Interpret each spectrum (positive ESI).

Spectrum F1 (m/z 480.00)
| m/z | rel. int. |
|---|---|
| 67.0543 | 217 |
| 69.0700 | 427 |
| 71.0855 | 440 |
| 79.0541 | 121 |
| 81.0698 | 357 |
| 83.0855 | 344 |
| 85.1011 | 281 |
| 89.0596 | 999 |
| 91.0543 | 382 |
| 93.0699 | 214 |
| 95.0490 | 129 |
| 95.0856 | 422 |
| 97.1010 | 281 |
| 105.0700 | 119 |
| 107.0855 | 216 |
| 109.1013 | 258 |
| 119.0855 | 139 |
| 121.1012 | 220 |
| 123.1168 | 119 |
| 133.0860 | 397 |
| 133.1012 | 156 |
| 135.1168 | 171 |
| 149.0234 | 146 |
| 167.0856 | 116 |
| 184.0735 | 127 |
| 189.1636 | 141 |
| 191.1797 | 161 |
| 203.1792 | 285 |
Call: Fragments with one fitting formula: 135.1168 C10H15+, 133.1012 C10H13+, 133.0860 C6H13O3+, 123.1168 C9H15+, 121.1012 C9H13+, 119.0855 C9H11+, 109.1013 C8H13+, 107.0855 C8H11+, 105.0700 C8H9+, 97.1010 C7H13+, 95.0856 C7H11+, 95.0490 C6H7O+, 93.0699 C7H9+, 91.0543 C7H7+, 89.0596 C4H9O2+, 85.1011 C6H13+, 83.0855 C6H11+, 81.0698 C6H9+, 79.0541 C6H7+, 71.0855 C5H11+, 69.0700 C5H9+, 67.0543 C5H7+. No confident formula. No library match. It comes off at 20.8 min.

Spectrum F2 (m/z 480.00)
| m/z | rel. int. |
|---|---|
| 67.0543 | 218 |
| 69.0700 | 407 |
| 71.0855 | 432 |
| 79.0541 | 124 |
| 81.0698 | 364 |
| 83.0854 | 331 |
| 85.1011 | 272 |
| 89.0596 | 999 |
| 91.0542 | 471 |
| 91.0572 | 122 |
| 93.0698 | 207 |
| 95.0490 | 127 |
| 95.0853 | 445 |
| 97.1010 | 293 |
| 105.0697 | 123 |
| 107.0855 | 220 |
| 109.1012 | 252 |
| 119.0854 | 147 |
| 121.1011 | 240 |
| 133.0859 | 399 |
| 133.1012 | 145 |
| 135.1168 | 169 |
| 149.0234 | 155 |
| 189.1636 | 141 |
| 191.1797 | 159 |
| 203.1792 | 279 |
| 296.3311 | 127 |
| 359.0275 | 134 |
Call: Fragments with one fitting formula: 135.1168 C10H15+, 133.1012 C10H13+, 133.0859 C6H13O3+, 121.1011 C9H13+, 119.0854 C9H11+, 109.1012 C8H13+, 107.0855 C8H11+, 105.0697 C8H9+, 97.1010 C7H13+, 95.0853 C7H11+, 95.0490 C6H7O+, 93.0698 C7H9+, 91.0542 C7H7+, 89.0596 C4H9O2+, 85.1011 C6H13+, 83.0854 C6H11+, 81.0698 C6H9+, 79.0541 C6H7+, 71.0855 C5H11+, 69.0700 C5H9+, 67.0543 C5H7+. No confident formula. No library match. It comes off at 20.8 min.

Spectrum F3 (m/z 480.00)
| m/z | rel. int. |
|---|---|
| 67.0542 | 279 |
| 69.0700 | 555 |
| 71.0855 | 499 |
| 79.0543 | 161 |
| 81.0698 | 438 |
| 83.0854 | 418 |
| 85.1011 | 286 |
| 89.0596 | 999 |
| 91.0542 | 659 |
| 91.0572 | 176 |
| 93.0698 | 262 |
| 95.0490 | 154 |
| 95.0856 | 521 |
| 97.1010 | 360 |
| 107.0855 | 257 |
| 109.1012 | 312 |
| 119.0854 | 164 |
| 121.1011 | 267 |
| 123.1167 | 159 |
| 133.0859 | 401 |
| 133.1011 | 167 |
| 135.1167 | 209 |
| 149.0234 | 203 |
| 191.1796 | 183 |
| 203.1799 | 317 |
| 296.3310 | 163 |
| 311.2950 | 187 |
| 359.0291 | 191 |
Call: Fragments with one fitting formula: 135.1167 C10H15+, 133.1011 C10H13+, 133.0859 C6H13O3+, 123.1167 C9H15+, 121.1011 C9H13+, 119.0854 C9H11+, 109.1012 C8H13+, 107.0855 C8H11+, 97.1010 C7H13+, 95.0856 C7H11+, 95.0490 C6H7O+, 93.0698 C7H9+, 91.0542 C7H7+, 89.0596 C4H9O2+, 85.1011 C6H13+, 83.0854 C6H11+, 81.0698 C6H9+, 79.0543 C6H7+, 71.0855 C5H11+, 69.0700 C5H9+, 67.0542 C5H7+. No confident formula. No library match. It comes off at 20.8 min.

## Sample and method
Source given for the study: Water
Study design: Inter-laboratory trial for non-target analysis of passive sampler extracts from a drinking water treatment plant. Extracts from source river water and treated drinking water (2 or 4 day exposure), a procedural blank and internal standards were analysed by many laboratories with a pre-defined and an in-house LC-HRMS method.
Material: river water passive sampler extract
Method: in-house method, reversed-phase LC-HRMS
Tags: Network
